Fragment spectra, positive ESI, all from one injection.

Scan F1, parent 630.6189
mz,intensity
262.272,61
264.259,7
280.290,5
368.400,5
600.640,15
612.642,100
Tentative composition C42H80NO2+. This ion alone may not settle the call. Some main peaks are unassigned, so the spectrum may be mixed. Retention 24.6 min.

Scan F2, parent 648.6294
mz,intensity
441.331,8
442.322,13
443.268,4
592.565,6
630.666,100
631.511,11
Tentative composition C42H82NO3+. Retention 24.6 min.

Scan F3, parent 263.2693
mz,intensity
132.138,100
Tentative composition C14H35N2O2+. (p = 0.74). Retention 24.5 min.
Assigned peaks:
  m/z 132.138 C7H18NO+

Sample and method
Species: Homo sapiens
Mass spectrometer: LTQ Velos ETD
Method: LC-MS/MS lipidomics, positive mode
Material: blood plasma
Dataset: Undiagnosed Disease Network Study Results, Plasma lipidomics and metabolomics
